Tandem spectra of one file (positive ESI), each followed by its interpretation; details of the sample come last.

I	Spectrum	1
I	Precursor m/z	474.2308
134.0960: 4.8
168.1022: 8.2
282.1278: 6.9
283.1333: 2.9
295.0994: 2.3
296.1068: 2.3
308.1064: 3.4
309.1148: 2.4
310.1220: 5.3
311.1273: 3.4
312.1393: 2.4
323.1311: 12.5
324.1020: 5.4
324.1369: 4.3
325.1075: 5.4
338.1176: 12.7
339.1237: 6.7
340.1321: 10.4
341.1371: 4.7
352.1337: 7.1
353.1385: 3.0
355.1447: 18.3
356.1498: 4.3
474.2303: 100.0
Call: Tentative formulas, best first: C26H36NO5S+ (score 0.74, explains 96%). If right, neutral C26H35NO5S, [M+H]+. Assuming C26H36NO5S+: main product ions: 339.1237 C20H19O5+, 325.1075 C19H17O5+, 323.1311 C17H23O4S+, 311.1273 C19H19O4+, 309.1148 C16H21O4S+, 295.0994 C15H19O4S+, 168.1022 C9H14NO2+, 134.0960 C9H12N+. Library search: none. RT 22.0 min.

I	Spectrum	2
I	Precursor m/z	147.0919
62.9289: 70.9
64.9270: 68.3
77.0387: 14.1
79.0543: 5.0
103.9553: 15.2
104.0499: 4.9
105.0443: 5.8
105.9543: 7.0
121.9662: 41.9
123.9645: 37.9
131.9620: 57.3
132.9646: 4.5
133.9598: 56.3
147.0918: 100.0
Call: Likely inorganic or metal-containing ion. Estimated probability 0.80. RT 22.9 min.

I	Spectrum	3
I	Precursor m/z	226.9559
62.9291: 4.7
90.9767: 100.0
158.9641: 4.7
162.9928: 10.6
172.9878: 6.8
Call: Likely inorganic or metal-containing ion. Estimated probability 0.80. RT 27.2 min.

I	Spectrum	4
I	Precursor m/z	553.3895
263.1976: 7.6 C15H28NaO2+
313.1814: 100.0 C15H30NaO3S+
314.1842: 21.6
551.3539: 4.8
553.3909: 32.9 C30H58NaO5S+ (precursor)
Call: Likely formula C30H58O5S ([M+Na]+, ion C30H58NaO5S+). Estimated probability 0.71. RT 22.7 min.
Ranked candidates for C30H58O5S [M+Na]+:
0.37 Didodecyl 3,3'-sulphinylbispropionate, CCCCCCCCCCCCOC(=O)CC[S+]([O-])CCC(=O)OCCCCCCCCCCCC
0.63 none of these

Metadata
Sample origin: Pseudo-nitzschia multistriata
Mass spectrometer: Bruker Daltonics maXis series
Sample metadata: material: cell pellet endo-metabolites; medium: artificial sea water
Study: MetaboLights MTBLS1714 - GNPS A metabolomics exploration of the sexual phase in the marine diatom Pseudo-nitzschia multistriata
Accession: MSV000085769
